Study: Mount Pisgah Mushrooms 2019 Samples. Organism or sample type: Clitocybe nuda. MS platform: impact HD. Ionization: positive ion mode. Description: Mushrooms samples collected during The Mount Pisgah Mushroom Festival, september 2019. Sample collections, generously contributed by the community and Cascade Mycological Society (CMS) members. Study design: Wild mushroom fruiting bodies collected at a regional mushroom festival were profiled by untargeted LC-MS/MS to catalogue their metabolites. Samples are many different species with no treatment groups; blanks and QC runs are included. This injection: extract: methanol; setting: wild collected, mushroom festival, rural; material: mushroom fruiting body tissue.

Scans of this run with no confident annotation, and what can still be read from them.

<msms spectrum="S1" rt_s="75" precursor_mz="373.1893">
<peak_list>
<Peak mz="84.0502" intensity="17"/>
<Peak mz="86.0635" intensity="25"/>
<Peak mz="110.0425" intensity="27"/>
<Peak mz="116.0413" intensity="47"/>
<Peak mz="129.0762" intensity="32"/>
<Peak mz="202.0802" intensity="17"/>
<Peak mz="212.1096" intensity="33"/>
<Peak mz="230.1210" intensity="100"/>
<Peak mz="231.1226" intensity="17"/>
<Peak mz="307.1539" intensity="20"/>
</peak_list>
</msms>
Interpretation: No confident formula. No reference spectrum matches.

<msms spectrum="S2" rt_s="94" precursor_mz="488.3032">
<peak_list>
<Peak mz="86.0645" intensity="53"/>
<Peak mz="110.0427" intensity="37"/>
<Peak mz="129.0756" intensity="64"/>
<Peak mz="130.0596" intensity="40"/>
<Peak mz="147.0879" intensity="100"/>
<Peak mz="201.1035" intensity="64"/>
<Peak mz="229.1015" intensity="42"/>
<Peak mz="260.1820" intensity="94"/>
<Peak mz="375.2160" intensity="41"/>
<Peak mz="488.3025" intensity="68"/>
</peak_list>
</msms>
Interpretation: No confident formula. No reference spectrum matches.

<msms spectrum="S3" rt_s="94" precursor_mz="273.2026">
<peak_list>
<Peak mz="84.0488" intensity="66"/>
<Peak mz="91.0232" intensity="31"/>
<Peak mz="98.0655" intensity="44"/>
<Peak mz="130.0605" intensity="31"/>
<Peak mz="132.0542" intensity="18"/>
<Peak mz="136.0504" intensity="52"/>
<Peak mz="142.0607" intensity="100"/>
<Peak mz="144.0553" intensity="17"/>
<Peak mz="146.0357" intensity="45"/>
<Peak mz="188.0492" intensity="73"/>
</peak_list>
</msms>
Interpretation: By mass alone: 142.0607 C5H8N3O2+. No confident formula. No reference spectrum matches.

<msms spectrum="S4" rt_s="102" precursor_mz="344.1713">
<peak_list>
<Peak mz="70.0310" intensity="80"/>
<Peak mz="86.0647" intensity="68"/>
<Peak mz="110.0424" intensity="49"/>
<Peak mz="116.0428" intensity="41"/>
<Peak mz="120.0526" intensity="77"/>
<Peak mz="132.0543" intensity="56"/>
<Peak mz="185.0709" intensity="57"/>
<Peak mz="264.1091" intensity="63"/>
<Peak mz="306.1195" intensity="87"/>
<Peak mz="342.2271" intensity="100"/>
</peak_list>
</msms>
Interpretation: No confident formula. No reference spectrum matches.

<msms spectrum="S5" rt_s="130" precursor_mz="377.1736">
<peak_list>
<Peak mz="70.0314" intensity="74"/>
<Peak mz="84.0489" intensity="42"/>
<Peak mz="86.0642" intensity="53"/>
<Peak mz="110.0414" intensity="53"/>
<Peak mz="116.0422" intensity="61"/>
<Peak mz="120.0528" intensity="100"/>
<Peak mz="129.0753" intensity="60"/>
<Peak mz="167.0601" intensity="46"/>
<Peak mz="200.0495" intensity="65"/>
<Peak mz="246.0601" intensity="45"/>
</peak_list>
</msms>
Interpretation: No confident formula. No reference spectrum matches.

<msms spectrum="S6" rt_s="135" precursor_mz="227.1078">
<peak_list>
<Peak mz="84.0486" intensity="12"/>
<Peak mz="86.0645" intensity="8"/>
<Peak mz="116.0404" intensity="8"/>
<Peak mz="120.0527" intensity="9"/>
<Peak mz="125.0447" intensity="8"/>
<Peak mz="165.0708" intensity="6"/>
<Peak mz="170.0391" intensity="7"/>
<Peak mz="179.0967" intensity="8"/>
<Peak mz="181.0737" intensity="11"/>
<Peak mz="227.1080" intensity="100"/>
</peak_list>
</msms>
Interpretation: No confident formula. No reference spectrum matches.

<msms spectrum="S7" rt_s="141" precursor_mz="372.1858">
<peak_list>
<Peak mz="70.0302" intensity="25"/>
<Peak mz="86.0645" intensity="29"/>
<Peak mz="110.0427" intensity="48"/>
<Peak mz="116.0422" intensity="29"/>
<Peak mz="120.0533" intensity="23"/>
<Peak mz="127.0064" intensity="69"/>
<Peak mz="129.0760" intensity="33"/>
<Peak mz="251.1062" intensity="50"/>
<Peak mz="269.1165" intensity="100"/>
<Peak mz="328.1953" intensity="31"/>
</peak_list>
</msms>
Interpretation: Precursor loses CO2 to 328.1953. No confident formula. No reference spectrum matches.

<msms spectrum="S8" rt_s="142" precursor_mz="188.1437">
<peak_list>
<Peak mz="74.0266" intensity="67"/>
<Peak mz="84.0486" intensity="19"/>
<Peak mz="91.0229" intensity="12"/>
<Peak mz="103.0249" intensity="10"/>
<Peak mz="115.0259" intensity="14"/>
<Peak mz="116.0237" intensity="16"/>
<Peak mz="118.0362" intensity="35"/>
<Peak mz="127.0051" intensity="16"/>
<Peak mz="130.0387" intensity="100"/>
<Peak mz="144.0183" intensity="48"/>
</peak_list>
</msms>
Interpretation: Tentative composition C13H18N+. Much of the strong signal is not assigned to this ion.

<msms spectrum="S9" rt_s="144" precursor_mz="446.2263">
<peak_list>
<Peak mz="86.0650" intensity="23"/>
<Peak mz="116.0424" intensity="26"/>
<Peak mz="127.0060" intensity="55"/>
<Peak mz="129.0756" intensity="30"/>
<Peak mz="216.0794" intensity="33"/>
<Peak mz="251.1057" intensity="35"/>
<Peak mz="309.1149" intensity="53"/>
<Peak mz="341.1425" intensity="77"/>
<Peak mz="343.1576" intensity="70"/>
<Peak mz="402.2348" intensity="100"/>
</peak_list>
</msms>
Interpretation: Precursor loses CO2 to 402.2348. No confident formula. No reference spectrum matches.

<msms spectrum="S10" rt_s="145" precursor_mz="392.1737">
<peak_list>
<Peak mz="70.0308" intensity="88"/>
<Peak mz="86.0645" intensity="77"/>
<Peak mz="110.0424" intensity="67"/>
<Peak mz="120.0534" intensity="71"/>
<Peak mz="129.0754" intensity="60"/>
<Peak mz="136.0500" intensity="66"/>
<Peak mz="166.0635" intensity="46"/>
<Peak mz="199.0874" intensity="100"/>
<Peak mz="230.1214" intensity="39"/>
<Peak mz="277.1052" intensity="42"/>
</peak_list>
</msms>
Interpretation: Precursor loses C6H10O5 to 230.1214. No confident formula. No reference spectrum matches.

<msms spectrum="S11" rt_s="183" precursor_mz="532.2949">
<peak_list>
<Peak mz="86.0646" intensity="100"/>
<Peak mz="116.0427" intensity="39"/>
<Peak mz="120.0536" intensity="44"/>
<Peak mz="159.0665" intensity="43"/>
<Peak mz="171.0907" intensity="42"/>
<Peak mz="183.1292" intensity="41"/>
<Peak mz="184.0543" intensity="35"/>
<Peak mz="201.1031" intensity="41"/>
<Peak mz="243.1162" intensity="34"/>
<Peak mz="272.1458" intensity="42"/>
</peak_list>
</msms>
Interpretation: No confident formula. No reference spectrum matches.

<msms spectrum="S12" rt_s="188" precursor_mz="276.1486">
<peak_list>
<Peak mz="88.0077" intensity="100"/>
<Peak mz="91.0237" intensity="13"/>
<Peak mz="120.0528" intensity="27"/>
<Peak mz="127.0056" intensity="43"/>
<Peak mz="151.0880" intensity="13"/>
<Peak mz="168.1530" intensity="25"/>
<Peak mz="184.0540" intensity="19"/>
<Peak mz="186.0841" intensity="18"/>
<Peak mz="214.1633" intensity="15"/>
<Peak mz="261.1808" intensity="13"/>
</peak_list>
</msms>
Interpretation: No confident formula. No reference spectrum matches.

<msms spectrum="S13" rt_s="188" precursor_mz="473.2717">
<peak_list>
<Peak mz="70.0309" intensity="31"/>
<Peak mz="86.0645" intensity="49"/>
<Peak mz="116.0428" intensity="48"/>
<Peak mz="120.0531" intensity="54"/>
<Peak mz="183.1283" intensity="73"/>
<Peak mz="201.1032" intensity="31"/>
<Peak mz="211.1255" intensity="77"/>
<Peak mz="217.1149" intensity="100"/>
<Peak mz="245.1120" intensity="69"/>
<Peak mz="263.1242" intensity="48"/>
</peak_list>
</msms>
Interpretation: No confident formula. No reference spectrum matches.

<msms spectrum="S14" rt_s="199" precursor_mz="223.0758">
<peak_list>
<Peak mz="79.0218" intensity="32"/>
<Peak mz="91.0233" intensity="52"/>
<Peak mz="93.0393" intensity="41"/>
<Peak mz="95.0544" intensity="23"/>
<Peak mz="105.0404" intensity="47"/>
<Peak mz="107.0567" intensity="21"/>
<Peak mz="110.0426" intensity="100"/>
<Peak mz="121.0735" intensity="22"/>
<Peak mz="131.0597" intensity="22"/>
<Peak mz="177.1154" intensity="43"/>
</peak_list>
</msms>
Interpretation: By mass alone: 131.0597 C8H7N2+. No confident formula. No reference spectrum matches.

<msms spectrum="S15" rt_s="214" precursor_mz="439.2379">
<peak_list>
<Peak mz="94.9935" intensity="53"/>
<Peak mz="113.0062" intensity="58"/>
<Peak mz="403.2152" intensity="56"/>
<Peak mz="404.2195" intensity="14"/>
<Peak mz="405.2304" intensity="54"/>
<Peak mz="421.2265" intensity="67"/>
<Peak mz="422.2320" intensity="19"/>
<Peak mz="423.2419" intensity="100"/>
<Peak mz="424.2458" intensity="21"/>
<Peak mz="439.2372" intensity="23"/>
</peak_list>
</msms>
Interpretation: Precursor loses H2O to 421.2265, 2 H2O to 403.2152. No confident formula. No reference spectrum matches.

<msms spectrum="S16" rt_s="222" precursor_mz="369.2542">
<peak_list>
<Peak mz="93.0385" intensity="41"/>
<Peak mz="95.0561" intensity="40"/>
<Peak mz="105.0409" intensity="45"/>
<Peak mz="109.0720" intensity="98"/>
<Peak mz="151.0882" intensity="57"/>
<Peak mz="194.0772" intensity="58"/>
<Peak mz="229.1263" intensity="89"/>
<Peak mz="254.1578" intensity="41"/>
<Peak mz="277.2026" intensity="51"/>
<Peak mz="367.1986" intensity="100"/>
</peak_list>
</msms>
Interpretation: No confident formula. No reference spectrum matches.

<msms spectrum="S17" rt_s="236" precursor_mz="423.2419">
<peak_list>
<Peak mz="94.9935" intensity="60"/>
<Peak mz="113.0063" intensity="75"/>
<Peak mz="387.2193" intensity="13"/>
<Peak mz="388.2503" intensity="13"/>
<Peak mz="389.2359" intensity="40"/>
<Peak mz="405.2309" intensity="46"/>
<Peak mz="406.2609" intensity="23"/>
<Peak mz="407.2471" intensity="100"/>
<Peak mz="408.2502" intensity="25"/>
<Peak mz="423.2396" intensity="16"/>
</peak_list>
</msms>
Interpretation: Precursor loses H2O to 405.2309, 2 H2O to 387.2193. No confident formula. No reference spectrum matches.

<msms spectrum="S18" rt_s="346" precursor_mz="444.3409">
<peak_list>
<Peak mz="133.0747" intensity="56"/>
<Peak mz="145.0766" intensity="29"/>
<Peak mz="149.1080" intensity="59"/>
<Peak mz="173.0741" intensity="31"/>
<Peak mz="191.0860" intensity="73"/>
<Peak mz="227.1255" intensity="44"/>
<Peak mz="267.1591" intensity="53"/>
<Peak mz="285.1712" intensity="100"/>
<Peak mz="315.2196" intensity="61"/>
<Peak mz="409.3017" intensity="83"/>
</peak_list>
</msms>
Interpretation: Precursor loses H2O + NH3 to 409.3017. No confident formula. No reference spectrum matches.

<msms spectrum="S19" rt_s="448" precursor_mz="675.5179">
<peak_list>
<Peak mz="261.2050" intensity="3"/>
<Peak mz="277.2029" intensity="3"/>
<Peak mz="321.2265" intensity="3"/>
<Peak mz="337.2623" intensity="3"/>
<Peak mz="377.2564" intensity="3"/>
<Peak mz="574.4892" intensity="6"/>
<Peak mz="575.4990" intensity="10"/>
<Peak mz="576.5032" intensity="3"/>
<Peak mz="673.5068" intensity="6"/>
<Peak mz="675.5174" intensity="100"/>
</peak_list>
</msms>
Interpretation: No confident formula. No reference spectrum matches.
